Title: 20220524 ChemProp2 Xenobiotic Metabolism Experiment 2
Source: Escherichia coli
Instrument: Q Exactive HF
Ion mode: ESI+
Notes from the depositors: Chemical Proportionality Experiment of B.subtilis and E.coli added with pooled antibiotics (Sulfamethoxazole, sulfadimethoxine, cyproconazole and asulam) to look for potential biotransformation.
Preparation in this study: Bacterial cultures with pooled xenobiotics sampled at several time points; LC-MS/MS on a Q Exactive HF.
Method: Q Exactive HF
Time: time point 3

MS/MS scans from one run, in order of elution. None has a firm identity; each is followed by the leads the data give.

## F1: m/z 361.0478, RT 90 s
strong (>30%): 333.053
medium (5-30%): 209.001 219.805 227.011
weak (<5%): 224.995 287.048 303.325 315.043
Ranked ion formulas (unconfirmed): C12H19NaO7PS+ 0.11; C18H14ClO6+ 0.08. Mass differences fit CO to 333.053.

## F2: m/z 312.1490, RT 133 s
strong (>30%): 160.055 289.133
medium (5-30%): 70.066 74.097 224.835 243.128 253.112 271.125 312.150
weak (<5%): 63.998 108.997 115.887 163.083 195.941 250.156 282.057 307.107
Fragments with one fitting formula: 74.097 C4H12N+, 70.066 C4H8N+.

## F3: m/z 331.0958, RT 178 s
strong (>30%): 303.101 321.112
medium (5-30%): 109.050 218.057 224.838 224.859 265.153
Mass differences fit CO to 303.101. Fragments with one fitting formula: 109.050 C3H9O4+.

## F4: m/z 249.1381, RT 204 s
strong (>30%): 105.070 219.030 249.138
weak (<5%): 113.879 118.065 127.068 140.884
Best ion formula, uncertain: C17H17N2+. Confidence 0.67.
Annotated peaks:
105.070 C8H9+
118.065 C8H8N+
249.138 C17H17N2+ precursor

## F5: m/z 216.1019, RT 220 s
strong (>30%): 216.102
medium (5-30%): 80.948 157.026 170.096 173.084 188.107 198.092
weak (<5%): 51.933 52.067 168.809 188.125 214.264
Likely formula C13H13NO2 ([M+H]+, ion C13H14NO2+). This scan alone may not settle the call. Confidence 0.88.
Annotated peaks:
170.096 C12H12N+ (loss of CH2O2)
173.084 C11H11NO+•
188.107 C12H14NO+ (loss of CO)
198.092 C13H12NO+ (loss of H2O)
216.102 C13H14NO2+ precursor
Ranked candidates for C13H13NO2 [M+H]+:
5-phenacyl-2,3-dihydro-1H-pyridin-6-one, O=C1NCCC=C1CC(=O)c1ccccc1 0.45
3-benzoyl-1-ethenylpyrrolidin-2-one, C=CN1CCC(C(=O)c2ccccc2)C1=O 0.06
something else 0.49

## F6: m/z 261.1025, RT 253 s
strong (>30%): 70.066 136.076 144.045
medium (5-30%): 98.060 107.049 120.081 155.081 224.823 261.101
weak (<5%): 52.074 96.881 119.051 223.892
Likely formula C17H12N2O ([M+H]+, ion C17H13N2O+). Confidence 0.71.
Annotated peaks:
107.049 C7H7O+
144.045 C9H6NO+
261.101 C17H13N2O+ precursor

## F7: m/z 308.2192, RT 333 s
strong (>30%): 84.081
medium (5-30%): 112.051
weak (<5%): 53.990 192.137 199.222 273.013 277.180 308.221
Tentatively 2-(decanoylamino)hexanoic acid, CCCCCCCCCC(=O)NC(CCCC)C(=O)O or a related isomer (C16H31NO3, [M+Na]+). This ion alone may not settle the call. Confidence 0.50.
Annotated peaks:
84.081 C5H10N+
308.221 C16H31NNaO3+ precursor

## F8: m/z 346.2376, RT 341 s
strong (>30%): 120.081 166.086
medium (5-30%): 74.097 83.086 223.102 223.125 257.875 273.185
Likely formula C21H31NO3 ([M+H]+, ion C21H32NO3+). Confidence 0.81.
Annotated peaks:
74.097 C4H12N+
83.086 C6H11+
120.081 C8H10N+
166.086 C9H12NO2+
273.185 C18H25O2+ (loss of C3H7NO)

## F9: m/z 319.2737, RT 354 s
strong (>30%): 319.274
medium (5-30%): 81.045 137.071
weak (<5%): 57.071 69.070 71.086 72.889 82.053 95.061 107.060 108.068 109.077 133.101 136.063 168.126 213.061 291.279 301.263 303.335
Best ion formula, uncertain: C20H35N2O+. This scan alone may not settle the call. Confidence 0.82.
Annotated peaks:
57.071 C4H9+
69.070 C5H9+
71.086 C5H11+
81.045 C4H5N2+
95.061 C5H7N2+
107.060 C6H7N2+
109.077 C6H9N2+
133.101 C10H13+
136.063 C7H8N2O+•
137.071 C7H9N2O+
291.279 C19H35N2+ (loss of CO)
319.274 C20H35N2O+ precursor
Ranked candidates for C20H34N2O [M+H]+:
1-pyrimidin-4-ylhexadecan-1-one, CCCCCCCCCCCCCCCC(=O)c1ccncn1 0.11
N-pyridin-4-ylpentadecanamide, CCCCCCCCCCCCCCC(=O)Nc1ccncc1 0.04
N-(3-aminophenyl)tetradecanamide, CCCCCCCCCCCCCC(=O)Nc1cccc(N)c1 0.03
something else 0.82

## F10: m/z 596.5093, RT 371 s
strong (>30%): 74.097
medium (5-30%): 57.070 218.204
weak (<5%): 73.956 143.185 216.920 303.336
Fragments with one fitting formula: 74.097 C4H12N+, 57.070 C4H9+.

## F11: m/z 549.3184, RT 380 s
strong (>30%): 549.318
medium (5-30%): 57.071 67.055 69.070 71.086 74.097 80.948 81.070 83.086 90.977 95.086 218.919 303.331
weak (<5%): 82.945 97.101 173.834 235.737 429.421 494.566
Fragments with one fitting formula: 97.101 C7H13+, 95.086 C7H11+, 83.086 C6H11+, 81.070 C6H9+, 74.097 C4H12N+, 69.070 C5H9+.

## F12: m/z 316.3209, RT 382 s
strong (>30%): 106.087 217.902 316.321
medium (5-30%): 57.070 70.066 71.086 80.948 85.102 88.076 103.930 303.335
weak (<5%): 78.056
Composition C19H42NO2+; not identified further. Confidence 1.00.
Annotated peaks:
57.070 C4H9+
71.086 C5H11+
85.102 C6H13+
316.321 C19H42NO2+ precursor

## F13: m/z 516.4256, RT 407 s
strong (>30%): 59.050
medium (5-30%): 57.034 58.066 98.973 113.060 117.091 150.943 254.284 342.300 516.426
Fragments with one fitting formula: 117.091 C6H13O2+, 113.060 C6H9O2+, 57.034 C3H5O+.

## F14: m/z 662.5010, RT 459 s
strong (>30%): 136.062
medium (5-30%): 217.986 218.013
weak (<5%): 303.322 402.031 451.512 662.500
Best ion formula, uncertain: C40H64N5O3+. Confidence 0.59.
Annotated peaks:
136.062 C5H6N5+
662.500 C40H64N5O3+ precursor
Ranked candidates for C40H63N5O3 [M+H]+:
adenosylhopane, CC(CCC1OC(n2cnc3c(N)ncnc32)C(O)C1O)C1CCC2(C)C1CCC1(C)C2CCC2C3(C)CCCC(C)(C)C3CCC21C 0.31
CC(CCC1OC(n2cnc3c(N)ncnc32)C(O)C1O)C1CC2CCC3(C)C(CCC4C5(C)CCCC(C)(C)C5CCC43C)C2(C)C1 0.06
something else 0.63
